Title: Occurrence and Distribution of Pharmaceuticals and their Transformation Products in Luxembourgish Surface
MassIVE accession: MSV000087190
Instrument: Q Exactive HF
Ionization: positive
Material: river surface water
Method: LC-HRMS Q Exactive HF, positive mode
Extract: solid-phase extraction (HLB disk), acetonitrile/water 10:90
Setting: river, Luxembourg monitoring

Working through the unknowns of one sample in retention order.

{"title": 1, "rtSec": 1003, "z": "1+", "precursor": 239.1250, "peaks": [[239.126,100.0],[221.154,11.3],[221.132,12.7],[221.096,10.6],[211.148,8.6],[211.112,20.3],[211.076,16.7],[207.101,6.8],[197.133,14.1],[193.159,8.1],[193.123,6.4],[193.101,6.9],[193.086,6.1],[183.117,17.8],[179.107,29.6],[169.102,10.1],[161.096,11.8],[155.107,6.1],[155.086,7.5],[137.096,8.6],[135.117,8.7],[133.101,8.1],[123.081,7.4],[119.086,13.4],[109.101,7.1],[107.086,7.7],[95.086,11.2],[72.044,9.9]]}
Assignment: Ion formula probably C11H20NaO4+. Another ion of the same compound would help confirm this.

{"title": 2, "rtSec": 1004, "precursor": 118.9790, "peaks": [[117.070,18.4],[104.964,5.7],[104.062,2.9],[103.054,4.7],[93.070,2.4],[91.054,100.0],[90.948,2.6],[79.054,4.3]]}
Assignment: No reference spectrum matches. No formula scored well.

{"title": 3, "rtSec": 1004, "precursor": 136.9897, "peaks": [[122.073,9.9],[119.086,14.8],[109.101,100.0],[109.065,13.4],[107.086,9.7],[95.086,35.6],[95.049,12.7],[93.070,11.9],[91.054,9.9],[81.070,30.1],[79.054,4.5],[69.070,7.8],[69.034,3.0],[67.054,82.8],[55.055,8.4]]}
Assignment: Probably not a sample metabolite as such: iron adduct ion, FeC2H9O3+. This scan alone may not settle the call.

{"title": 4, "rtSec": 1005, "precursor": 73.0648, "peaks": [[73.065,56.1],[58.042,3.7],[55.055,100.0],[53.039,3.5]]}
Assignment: C4H9O+; most likely C4H8O as [M+H]+. No structure assigned. Class: Organooxygen compounds.
Peak formulas, by exact mass: m/z 55.055 C4H7+; m/z 73.065 C4H9O+ precursor
Possible structures for C4H8O [M+H]+ (probability): Butanone, CCC(C)=O: 0.29; 2-methylpropanal, CC(C)C=O: 0.11; other: 0.60

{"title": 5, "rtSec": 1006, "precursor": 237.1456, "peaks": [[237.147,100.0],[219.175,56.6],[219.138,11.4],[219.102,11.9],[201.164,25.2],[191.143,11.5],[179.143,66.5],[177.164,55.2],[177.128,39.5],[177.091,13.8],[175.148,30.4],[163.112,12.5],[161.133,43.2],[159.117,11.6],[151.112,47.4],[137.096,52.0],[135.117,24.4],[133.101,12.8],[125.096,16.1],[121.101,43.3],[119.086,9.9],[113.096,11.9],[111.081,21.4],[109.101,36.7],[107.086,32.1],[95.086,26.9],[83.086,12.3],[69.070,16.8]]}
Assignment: Ion formula probably C12H22NaO3+. Another ion of the same compound would help confirm this.
Peak formulas, by exact mass: m/z 69.070 C5H9+; m/z 83.086 C6H11+; m/z 95.086 C7H11+; m/z 107.086 C8H11+; m/z 109.101 C8H13+; m/z 111.081 C7H11O+; m/z 113.096 C7H13O+; m/z 119.086 C9H11+; m/z 121.101 C9H13+; m/z 125.096 C8H13O+; m/z 133.101 C10H13+; m/z 135.117 C10H15+; m/z 137.096 C9H13O+; m/z 151.112 C10H15O+; m/z 159.117 C12H15+; m/z 161.133 C12H17+; m/z 163.112 C11H15O+; m/z 177.128 C12H17O+; m/z 179.143 C12H19O+; m/z 237.147 C12H22NaO3+ precursor

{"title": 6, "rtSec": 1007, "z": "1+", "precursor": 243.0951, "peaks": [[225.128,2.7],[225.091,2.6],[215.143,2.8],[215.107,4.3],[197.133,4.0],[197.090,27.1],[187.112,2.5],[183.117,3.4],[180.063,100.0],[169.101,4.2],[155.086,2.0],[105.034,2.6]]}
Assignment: Ion formula probably C8H14F3N2O3+. The call may need more than this one scan.
Peak formulas, by exact mass: m/z 180.063 C7H9F3NO+; m/z 197.090 C7H12F3N2O+
Possible structures for C8H13F3N2O3 [M+H]+ (probability): N(6)-trifluoroacetyl-lysine, NC(CCCCNC(=O)C(F)(F)F)C(=O)O: 0.33; other: 0.67

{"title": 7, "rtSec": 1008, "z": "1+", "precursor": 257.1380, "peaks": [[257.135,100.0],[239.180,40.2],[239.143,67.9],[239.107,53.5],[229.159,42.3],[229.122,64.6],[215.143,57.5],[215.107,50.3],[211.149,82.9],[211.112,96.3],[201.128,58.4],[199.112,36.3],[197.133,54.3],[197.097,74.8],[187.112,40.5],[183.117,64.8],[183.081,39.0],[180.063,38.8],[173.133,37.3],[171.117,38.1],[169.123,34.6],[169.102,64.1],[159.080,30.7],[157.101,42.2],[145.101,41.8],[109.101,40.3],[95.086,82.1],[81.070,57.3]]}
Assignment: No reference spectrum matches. No formula scored well. Precursor loses C6H10O5 to 95.086. Small ions: 169.123 C10H17O2+, 169.102 C13H13+, 157.101 C12H13+, 109.101 C8H13+, 95.086 C7H11+, 81.070 C6H9+.

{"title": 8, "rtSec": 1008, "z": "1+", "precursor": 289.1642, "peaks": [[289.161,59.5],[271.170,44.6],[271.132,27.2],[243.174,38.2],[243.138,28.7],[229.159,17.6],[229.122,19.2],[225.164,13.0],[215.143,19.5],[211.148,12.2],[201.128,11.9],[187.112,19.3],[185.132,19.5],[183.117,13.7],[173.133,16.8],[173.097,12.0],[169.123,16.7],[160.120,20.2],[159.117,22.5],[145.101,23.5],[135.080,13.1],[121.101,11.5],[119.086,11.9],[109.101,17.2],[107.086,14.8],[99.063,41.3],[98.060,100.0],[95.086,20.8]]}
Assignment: Ion formula probably C14H25O6+. Another ion of the same compound would help confirm this.

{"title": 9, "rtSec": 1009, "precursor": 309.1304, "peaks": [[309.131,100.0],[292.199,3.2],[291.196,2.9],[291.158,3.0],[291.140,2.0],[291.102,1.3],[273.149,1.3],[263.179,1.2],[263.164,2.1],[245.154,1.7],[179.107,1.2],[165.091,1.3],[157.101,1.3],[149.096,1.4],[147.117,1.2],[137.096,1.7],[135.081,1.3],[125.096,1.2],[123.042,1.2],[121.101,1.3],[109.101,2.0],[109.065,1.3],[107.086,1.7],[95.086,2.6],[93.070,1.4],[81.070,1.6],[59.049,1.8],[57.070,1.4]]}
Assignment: Ion formula probably C14H22NaO6+. The call may need more than this one scan.
Peak formulas, by exact mass: m/z 57.070 C4H9+; m/z 59.049 C3H7O+; m/z 81.070 C6H9+; m/z 93.070 C7H9+; m/z 95.086 C7H11+; m/z 107.086 C8H11+; m/z 109.065 C7H9O+; m/z 109.101 C8H13+; m/z 121.101 C9H13+; m/z 123.042 C5H8NaO2+; m/z 125.096 C8H13O+; m/z 135.081 C9H11O+; m/z 137.096 C9H13O+; m/z 147.117 C11H15+; m/z 149.096 C10H13O+; m/z 157.101 C12H13+; m/z 165.091 C10H13O2+; m/z 179.107 C11H15O2+; m/z 309.131 C14H22NaO6+ precursor

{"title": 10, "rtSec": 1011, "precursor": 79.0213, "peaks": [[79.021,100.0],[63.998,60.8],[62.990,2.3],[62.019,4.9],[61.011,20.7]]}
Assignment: C2H6OS, seen as [M+H]+; assigned to Dimethyl sulfoxide, C[S+](C)[O-].
Peak formulas, by exact mass: m/z 61.011 C2H5S+; m/z 79.021 C2H7OS+ precursor
Possible structures for C2H6OS [M+H]+ (probability): Dimethyl sulfoxide, C[S+](C)[O-]: 0.90; other: 0.10

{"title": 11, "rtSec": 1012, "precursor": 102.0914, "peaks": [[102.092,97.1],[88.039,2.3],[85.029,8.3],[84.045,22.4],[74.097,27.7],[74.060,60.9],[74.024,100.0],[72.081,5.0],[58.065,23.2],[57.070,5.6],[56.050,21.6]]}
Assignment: The ion is C5H12NO+.
Peak formulas, by exact mass: m/z 56.050 C3H6N+; m/z 57.070 C4H9+; m/z 58.065 C3H8N+; m/z 72.081 C4H10N+; m/z 74.060 C3H8NO+; m/z 74.097 C4H12N+; m/z 102.092 C5H12NO+ precursor

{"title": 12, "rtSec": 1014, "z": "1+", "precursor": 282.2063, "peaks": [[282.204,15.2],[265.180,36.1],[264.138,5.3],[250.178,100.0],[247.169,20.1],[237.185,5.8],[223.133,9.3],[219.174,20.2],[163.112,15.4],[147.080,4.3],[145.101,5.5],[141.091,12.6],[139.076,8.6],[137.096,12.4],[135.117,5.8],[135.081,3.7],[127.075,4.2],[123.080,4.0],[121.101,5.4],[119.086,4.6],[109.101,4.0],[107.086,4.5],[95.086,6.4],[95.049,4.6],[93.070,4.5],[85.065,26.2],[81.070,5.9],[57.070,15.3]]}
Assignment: Ion formula probably C16H28NO3+.
Peak formulas, by exact mass: m/z 57.070 C4H9+; m/z 81.070 C6H9+; m/z 85.065 C5H9O+; m/z 93.070 C7H9+; m/z 95.049 C6H7O+; m/z 95.086 C7H11+; m/z 107.086 C8H11+; m/z 109.101 C8H13+; m/z 119.086 C9H11+; m/z 121.101 C9H13+; m/z 127.075 C7H11O2+; m/z 135.117 C10H15+; m/z 137.096 C9H13O+; m/z 139.076 C8H11O2+; m/z 141.091 C8H13O2+; m/z 145.101 C11H13+; m/z 147.080 C10H11O+; m/z 163.112 C11H15O+; m/z 219.174 C15H23O+; m/z 223.133 C13H19O3+; m/z 237.185 C15H25O2+; m/z 247.169 C16H23O2+; m/z 265.180 C16H25O3+; m/z 282.204 C16H28NO3+ precursor

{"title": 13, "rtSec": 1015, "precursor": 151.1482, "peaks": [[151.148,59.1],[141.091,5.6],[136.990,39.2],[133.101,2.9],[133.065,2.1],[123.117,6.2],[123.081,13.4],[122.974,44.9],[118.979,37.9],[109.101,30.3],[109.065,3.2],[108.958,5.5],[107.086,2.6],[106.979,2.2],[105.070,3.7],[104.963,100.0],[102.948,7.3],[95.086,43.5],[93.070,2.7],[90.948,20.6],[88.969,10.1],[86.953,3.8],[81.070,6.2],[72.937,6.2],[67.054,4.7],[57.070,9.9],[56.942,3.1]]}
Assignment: The ion is C11H19+. Another ion of the same compound would help confirm this. Much of the strong signal is not assigned to this ion.

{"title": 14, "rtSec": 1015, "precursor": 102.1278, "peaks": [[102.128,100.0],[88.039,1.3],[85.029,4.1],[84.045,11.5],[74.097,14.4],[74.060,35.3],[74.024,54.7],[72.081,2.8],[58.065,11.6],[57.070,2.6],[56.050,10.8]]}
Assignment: C6H16N+; most likely C6H15N as [M+H]+. No structure assigned.

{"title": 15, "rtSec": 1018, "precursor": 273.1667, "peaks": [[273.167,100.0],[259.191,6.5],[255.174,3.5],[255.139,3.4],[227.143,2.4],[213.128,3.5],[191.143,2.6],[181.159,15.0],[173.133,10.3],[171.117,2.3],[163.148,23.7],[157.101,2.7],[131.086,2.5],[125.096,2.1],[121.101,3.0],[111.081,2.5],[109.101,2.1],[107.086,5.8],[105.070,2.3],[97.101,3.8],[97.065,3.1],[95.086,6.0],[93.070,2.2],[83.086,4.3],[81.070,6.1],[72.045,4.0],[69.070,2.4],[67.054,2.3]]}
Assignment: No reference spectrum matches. No formula scored well. Small ions: 173.133 C13H17+, 171.117 C13H15+, 163.148 C12H19+, 157.101 C12H13+, 131.086 C10H11+, 121.101 C9H13+, 109.101 C8H13+, 107.086 C8H11+, 105.070 C8H9+, 97.101 C7H13+, 95.086 C7H11+, 93.070 C7H9+, 83.086 C6H11+, 81.070 C6H9+, 72.045 C3H6NO+, 69.070 C5H9+, 67.054 C5H7+.
